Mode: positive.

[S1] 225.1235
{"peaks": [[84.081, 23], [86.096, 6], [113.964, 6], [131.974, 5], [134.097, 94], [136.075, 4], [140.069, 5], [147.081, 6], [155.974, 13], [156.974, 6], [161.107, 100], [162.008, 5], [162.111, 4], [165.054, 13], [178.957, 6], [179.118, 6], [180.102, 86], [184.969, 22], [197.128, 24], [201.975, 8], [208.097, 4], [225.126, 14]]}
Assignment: C11H17N2O3+; most likely C11H16N2O3 as [M+H]+. No structure assigned. Likely class: Carboxylic acids and derivatives. Retention 1.2 min.
Peak formulas, by exact mass: 225.126: C11H17N2O3+ (precursor); 208.097: C11H14NO3+ loss of NH3; 197.128: C10H17N2O2+ loss of CO; 180.102: C10H14NO2+ loss of CH3NO; 179.118: C10H15N2O+ loss of CH2O2; 165.054: C9H9O3+ loss of C2H8N2; 161.107: C10H13N2+ loss of CH2O2 + H2O; 147.081: C10H11O+ loss of CH6N2O2; 136.075: C8H10NO+ loss of C3H7NO2; 134.097: C9H12N+ loss of C2H5NO3; 86.096: C5H12N+; 84.081: C5H10N+
Possible structures for C11H16N2O3 [M+H]+ (probability): 2-amino-6-(2-formylpyrrol-1-yl)hexanoic acid, NC(CCCCn1cccc1C=O)C(=O)O 52%; none of these 48%

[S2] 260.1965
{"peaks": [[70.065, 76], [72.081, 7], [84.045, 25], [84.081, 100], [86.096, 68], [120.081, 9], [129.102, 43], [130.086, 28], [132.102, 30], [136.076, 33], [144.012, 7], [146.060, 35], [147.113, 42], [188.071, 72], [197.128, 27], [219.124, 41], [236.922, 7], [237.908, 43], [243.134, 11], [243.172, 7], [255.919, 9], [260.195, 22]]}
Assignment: C12H26N3O3+; most likely C12H25N3O3 as [M+H]+. No structure assigned. Likely class: Carboxylic acids and derivatives. Retention 1.2 min.
Peak formulas, by exact mass: 260.195: C12H26N3O3+ (precursor); 197.128: C10H17N2O2+ loss of C2H9NO; 147.113: C6H15N2O2+; 136.076: C8H10NO+; 132.102: C6H14NO2+; 130.086: C6H12NO2+; 129.102: C6H13N2O+; 120.081: C8H10N+; 86.096: C5H12N+; 84.081: C5H10N+; 84.045: C4H6NO+; 72.081: C4H10N+; 70.065: C4H8N+
Possible structures for C12H25N3O3 [M+H]+ (probability): isoleucyl-lysine, CCC(C)C(N)C(=O)NC(CCCCN)C(=O)O 20%; leucyllysine, CC(C)CC(N)C(=O)NC(CCCCN)C(=O)O 7%; none of these 73%

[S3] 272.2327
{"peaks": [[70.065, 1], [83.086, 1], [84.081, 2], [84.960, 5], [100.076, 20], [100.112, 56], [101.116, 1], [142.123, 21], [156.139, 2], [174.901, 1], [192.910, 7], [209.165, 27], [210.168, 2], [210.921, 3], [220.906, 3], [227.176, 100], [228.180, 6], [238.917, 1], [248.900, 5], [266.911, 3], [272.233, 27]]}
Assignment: C14H30N3O2+; most likely C14H29N3O2 as [M+H]+. No structure assigned. A better scan would help confirm this. Retention 1.3 min.
Peak formulas, by exact mass: 272.233: C14H30N3O2+ (precursor); 227.176: C12H23N2O2+ loss of C2H7N; 209.165: C12H21N2O+ loss of C2H9NO; 142.123: C8H16NO+; 100.112: C6H14N+; 100.076: C5H10NO+

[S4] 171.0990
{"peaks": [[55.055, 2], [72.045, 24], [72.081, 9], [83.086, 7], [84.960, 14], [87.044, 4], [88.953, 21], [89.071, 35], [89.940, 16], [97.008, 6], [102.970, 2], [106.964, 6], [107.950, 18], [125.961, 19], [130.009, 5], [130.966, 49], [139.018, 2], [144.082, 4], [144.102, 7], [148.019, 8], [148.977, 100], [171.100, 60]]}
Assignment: The ion is C7H16NaO3+. Another ion of the same compound would help confirm this. Much of the strong signal is not assigned to this ion. Retention 1.5 min.

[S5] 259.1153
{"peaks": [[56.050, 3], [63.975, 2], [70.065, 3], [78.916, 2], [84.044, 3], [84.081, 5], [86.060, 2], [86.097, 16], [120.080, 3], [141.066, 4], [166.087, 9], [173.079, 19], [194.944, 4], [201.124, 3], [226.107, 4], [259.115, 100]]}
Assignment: Fragments with one fitting formula: 141.066 C6H9N2O2+, 120.080 C8H10N+, 86.097 C5H12N+, 86.060 C4H8NO+, 84.081 C5H10N+, 84.044 C4H6NO+, 70.065 C4H8N+, 56.050 C3H6N+. Retention 1.6 min.

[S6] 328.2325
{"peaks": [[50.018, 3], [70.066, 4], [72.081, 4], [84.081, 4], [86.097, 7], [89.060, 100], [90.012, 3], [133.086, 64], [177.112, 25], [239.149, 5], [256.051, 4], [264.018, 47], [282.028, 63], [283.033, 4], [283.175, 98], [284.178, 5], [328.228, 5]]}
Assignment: Tentatively CCOCCOCCOCCOCCOCCOCCO (C14H30O7, [M+NH4]+). Retention 1.6 min.
Peak formulas, by exact mass: 283.175: C12H27O7+ loss of C2H7N; 239.149: C10H23O6+ loss of C4H11NO; 177.112: C8H17O4+; 133.086: C6H13O3+; 89.060: C4H9O2+
Possible structures for C14H30O7 [M+NH4]+ (probability): CCOCCOCCOCCOCCOCCOCCO 59%; none of these 41%

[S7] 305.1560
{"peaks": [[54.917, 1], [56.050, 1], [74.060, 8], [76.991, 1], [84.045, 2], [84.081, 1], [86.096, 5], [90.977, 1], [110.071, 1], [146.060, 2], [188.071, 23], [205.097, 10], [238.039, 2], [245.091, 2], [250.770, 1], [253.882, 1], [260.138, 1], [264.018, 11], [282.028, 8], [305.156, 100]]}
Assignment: Fragments with one fitting formula: 86.096 C5H12N+, 84.045 C4H6NO+, 74.060 C3H8NO+. Retention 1.7 min.

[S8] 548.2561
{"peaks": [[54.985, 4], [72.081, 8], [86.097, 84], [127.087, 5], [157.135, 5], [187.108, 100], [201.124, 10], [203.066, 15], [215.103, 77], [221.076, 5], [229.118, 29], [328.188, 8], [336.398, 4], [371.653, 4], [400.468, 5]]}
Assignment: Fragments with one fitting formula: 86.097 C5H12N+, 72.081 C4H10N+. Retention 1.8 min.

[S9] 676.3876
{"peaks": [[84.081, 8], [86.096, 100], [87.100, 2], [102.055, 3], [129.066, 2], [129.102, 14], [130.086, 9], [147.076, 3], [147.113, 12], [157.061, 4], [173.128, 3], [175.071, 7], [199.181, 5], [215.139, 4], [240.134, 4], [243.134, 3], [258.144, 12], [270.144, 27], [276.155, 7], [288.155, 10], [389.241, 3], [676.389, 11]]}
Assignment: Fragments with one fitting formula: 147.113 C6H15N2O2+, 130.086 C6H12NO2+, 129.102 C6H13N2O+, 86.096 C5H12N+, 84.081 C5H10N+. Retention 2.0 min.

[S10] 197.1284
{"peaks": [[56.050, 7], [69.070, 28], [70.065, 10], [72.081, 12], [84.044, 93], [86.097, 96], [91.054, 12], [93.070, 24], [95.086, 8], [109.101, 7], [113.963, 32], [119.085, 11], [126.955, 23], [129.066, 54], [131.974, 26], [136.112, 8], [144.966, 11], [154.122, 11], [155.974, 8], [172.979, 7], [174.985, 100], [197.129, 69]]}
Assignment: The ion is C10H17N2O2+. Retention 2.1 min.
Peak formulas, by exact mass: 197.129: C10H17N2O2+ (precursor); 154.122: C9H16NO+ loss of HNCO; 136.112: C9H14N+ loss of CH3NO2; 129.066: C5H9N2O2+ loss of C5H8; 119.085: C9H11+ loss of CH6N2O2; 109.101: C8H13+ loss of C2H4N2O2; 95.086: C7H11+; 93.070: C7H9+; 91.054: C7H7+; 86.097: C5H12N+; 84.044: C4H6NO+; 72.081: C4H10N+; 70.065: C4H8N+; 69.070: C5H9+; 56.050: C3H6N+
Possible structures for C10H16N2O2 [M+H]+ (probability): Fasoracetam, O=C1CCC(C(=O)N2CCCCC2)N1 17%; none of these 83%

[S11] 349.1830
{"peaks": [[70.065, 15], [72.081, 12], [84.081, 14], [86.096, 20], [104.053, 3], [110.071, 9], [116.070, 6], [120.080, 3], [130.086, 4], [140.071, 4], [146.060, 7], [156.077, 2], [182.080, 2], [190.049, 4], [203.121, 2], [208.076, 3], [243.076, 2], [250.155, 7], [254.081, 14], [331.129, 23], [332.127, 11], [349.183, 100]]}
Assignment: Fragments with one fitting formula: 156.077 C6H10N3O2+, 140.071 C7H10NO2+, 130.086 C6H12NO2+, 120.080 C8H10N+, 116.070 C5H10NO2+, 110.071 C5H8N3+, 86.096 C5H12N+, 84.081 C5H10N+, 72.081 C4H10N+, 70.065 C4H8N+. Retention 2.3 min.

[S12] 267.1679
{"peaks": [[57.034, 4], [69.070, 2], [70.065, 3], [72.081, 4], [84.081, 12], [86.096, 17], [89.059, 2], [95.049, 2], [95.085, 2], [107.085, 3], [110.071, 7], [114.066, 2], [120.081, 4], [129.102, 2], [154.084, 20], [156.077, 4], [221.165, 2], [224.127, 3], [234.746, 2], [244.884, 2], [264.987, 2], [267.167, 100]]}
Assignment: Tentatively Leucylleucine, CC(C)CC(N)C(=O)NC(CC(C)C)C(=O)O or a related isomer (C12H24N2O3, [M+Na]+). Likely class: Carboxylic acids and derivatives. Retention 2.3 min.
Peak formulas, by exact mass: 267.167: C12H24N2NaO3+ (precursor); 154.084: C6H13NNaO2+; 129.102: C6H13N2O+; 120.081: C8H10N+; 107.085: C8H11+; 95.085: C7H11+; 95.049: C6H7O+; 86.096: C5H12N+; 84.081: C5H10N+; 72.081: C4H10N+; 70.065: C4H8N+; 69.070: C5H9+; 57.034: C3H5O+
Possible structures for C12H24N2O3 [M+Na]+ (probability): Isoleucylisoleucine, CCC(C)C(N)C(=O)NC(C(=O)O)C(C)CC 6%; H-Ile-Leu-OH, CCC(C)C(N)C(=O)NC(CC(C)C)C(=O)O 4%; Leucylleucine, CC(C)CC(N)C(=O)NC(CC(C)C)C(=O)O 4%; none of these 86%

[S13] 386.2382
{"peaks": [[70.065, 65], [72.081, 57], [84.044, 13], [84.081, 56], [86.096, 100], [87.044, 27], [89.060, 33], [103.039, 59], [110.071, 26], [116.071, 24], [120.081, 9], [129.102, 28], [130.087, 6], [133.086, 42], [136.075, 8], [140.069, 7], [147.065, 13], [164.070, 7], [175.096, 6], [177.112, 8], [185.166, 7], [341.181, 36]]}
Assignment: Mass differences fit C2H7N to 341.181. Fragments with one fitting formula: 130.087 C6H12NO2+, 120.081 C8H10N+, 116.071 C5H10NO2+, 110.071 C5H8N3+, 103.039 C4H7O3+, 89.060 C4H9O2+, 87.044 C4H7O2+, 86.096 C5H12N+, 84.081 C5H10N+, 84.044 C4H6NO+, 72.081 C4H10N+, 70.065 C4H8N+. Tentative formulas, best first: C16H36NO9+ 0.45. Retention 2.3 min.

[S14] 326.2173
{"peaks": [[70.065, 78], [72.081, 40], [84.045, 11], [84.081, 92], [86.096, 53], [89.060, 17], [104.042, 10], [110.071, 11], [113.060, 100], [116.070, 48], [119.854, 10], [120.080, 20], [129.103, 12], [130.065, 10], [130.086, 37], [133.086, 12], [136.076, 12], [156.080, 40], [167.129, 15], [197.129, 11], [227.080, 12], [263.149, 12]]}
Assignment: Best ion formula, uncertain: C14H32NO7+. Another ion of the same compound would help confirm this. Retention 2.3 min.
Peak formulas, by exact mass: 263.149: C12H23O6+ loss of C2H9NO; 156.080: C11H10N+; 136.076: C8H10NO+; 133.086: C6H13O3+; 130.086: C6H12NO2+; 130.065: C9H8N+; 120.080: C8H10N+; 116.070: C5H10NO2+; 113.060: C6H9O2+; 89.060: C4H9O2+; 86.096: C5H12N+; 84.081: C5H10N+; 84.045: C4H6NO+; 72.081: C4H10N+; 70.065: C4H8N+

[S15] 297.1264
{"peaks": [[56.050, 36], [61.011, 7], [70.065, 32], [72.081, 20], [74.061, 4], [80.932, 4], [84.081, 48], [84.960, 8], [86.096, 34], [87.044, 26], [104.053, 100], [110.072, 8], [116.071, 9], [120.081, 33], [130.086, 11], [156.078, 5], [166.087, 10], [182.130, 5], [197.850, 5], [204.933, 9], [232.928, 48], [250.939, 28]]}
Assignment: [M+H]+ of C14H20N2O3S; probably H-Met-Phe-OH, CSCCC(N)C(=O)NC(Cc1ccccc1)C(=O)O or a near isomer. Retention 2.4 min.
Peak formulas, by exact mass: 166.087: C9H12NO2+; 130.086: C6H12NO2+; 120.081: C8H10N+; 116.071: C5H10NO2+; 104.053: C4H10NS+; 87.044: C4H7O2+; 86.096: C5H12N+; 84.081: C5H10N+; 72.081: C4H10N+; 70.065: C4H8N+; 61.011: C2H5S+; 56.050: C3H6N+
Possible structures for C14H20N2O3S [M+H]+ (probability): H-Met-Phe-OH, CSCCC(N)C(=O)NC(Cc1ccccc1)C(=O)O 73%; none of these 27%

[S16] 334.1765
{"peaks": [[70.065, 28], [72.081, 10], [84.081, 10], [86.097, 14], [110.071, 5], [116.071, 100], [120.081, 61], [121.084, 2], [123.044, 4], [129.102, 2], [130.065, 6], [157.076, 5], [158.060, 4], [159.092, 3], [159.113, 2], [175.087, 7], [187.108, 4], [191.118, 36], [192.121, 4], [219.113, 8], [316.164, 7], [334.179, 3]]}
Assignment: Tentatively Ala-Phe-Pro, CC(N)C(=O)NC(Cc1ccccc1)C(=O)N1CCCC1C(=O)O or a related isomer (C17H23N3O4, [M+H]+). Retention 2.5 min.
Peak formulas, by exact mass: 334.179: C17H24N3O4+ (precursor); 316.164: C17H22N3O3+ loss of H2O; 219.113: C12H15N2O2+; 191.118: C11H15N2O+; 175.087: C10H11N2O+; 157.076: C10H9N2+; 130.065: C9H8N+; 123.044: C7H7O2+; 120.081: C8H10N+; 116.071: C5H10NO2+; 110.071: C5H8N3+; 86.097: C5H12N+; 84.081: C5H10N+; 72.081: C4H10N+; 70.065: C4H8N+
Possible structures for C17H23N3O4 [M+H]+ (probability): Ala-Phe-Pro, CC(N)C(=O)NC(Cc1ccccc1)C(=O)N1CCCC1C(=O)O 63%; Phe-Ala-Pro, CC(NC(=O)C(N)Cc1ccccc1)C(=O)N1CCCC1C(=O)O 11%; none of these 26%

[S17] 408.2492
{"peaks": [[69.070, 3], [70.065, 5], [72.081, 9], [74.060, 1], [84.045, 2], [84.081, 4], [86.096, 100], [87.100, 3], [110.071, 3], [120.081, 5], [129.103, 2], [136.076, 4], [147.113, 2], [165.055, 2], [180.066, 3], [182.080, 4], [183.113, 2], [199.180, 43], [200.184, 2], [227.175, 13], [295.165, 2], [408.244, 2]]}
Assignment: Tentatively Leu-Ile-Tyr, CCC(C)C(NC(=O)C(N)CC(C)C)C(=O)NC(Cc1ccc(O)cc1)C(=O)O or a related isomer (C21H33N3O5, [M+H]+). Likely class: Polypeptides. Retention 2.6 min.
Peak formulas, by exact mass: 227.175: C12H23N2O2+; 199.180: C11H23N2O+; 120.081: C8H10N+; 86.096: C5H12N+; 84.081: C5H10N+; 72.081: C4H10N+; 70.065: C4H8N+
Possible structures for C21H33N3O5 [M+H]+ (probability): Leu-Ile-Tyr, CCC(C)C(NC(=O)C(N)CC(C)C)C(=O)NC(Cc1ccc(O)cc1)C(=O)O 5%; Leu-Leu-Tyr, CC(C)CC(N)C(=O)NC(CC(C)C)C(=O)NC(Cc1ccc(O)cc1)C(=O)O 5%; Ile-Ile-Tyr, CCC(C)C(N)C(=O)NC(C(=O)NC(Cc1ccc(O)cc1)C(=O)O)C(C)CC 3%; Ile-Leu-Tyr, CCC(C)C(N)C(=O)NC(CC(C)C)C(=O)NC(Cc1ccc(O)cc1)C(=O)O 3%; none of these 84%

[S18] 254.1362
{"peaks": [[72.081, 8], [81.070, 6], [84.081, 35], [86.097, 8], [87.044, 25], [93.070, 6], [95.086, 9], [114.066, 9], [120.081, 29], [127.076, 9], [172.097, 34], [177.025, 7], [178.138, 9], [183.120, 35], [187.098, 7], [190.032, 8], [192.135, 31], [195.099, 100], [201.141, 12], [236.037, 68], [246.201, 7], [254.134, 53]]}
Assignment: Fragments with one fitting formula: 172.097 C8H14NO3+, 95.086 C7H11+, 87.044 C4H7O2+, 86.097 C5H12N+, 84.081 C5H10N+, 81.070 C6H9+, 72.081 C4H10N+. Retention 2.6 min.

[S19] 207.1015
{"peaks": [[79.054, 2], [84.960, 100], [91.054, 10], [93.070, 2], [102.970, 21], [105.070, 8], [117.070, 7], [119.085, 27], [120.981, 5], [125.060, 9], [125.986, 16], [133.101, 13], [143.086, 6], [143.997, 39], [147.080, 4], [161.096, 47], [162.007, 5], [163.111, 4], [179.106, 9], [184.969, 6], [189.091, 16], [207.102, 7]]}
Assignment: The ion is C12H15O3+. Much of the strong signal is not assigned to this ion. Retention 2.7 min.

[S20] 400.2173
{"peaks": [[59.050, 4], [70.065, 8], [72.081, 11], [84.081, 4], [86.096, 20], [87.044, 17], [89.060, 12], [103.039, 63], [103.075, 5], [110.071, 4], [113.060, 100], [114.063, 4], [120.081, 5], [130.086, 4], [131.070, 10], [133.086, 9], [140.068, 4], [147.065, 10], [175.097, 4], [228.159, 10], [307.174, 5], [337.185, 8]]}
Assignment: Best ion formula, uncertain: C16H34NO10+. This spectrum alone may not be enough to confirm it. Retention 2.8 min.
Peak formulas, by exact mass: 337.185: C15H29O8+ loss of CH5NO2; 307.174: C14H27O7+ loss of C2H7NO3; 147.065: C6H11O4+; 133.086: C6H13O3+; 131.070: C6H11O3+; 113.060: C6H9O2+; 103.075: C5H11O2+; 103.039: C4H7O3+; 89.060: C4H9O2+; 87.044: C4H7O2+

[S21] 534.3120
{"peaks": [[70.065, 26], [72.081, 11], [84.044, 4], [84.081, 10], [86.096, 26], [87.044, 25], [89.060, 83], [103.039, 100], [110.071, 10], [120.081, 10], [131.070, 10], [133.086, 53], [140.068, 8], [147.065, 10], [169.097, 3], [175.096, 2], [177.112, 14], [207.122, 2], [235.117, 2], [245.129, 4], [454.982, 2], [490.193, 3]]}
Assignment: Best ion formula, uncertain: C22H48NO13+. Retention 2.9 min.
Peak formulas, by exact mass: 177.112: C8H17O4+; 147.065: C6H11O4+; 133.086: C6H13O3+; 131.070: C6H11O3+; 103.039: C4H7O3+; 89.060: C4H9O2+; 87.044: C4H7O2+

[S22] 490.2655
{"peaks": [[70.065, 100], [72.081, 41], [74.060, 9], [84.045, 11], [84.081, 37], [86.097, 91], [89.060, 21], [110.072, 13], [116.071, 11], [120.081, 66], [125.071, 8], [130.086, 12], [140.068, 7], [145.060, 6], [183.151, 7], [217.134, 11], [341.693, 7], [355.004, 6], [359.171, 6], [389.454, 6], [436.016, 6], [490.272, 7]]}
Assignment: C24H36N5O6+; most likely C24H35N5O6 as [M+H]+. No structure assigned. Retention 3.1 min.
Peak formulas, by exact mass: 490.272: C24H36N5O6+ (precursor); 359.171: C18H23N4O4+; 217.134: C13H17N2O+; 145.060: C5H9N2O3+; 130.086: C6H12NO2+; 125.071: C6H9N2O+; 120.081: C8H10N+; 116.071: C5H10NO2+; 110.072: C5H8N3+; 86.097: C5H12N+; 84.081: C5H10N+; 84.045: C4H6NO+; 74.060: C3H8NO+; 72.081: C4H10N+; 70.065: C4H8N+
Possible structures for C24H35N5O6 [M+H]+ (probability): CC(C)C(NC(=O)C(Cc1ccccc1)NC(=O)C1CCCN1)C(=O)NC(CCC(N)=O)C(=O)O (in silico) 17%; none of these 83%

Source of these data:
Organism: Mus musculus
Instrument: Q Exactive
Preparation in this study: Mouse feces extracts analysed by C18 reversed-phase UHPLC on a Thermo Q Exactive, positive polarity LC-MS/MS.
This injection: medium: normal chow diet; material: feces; genotype: ob/ob leptin-deficient
Project: SEED - Fpr1
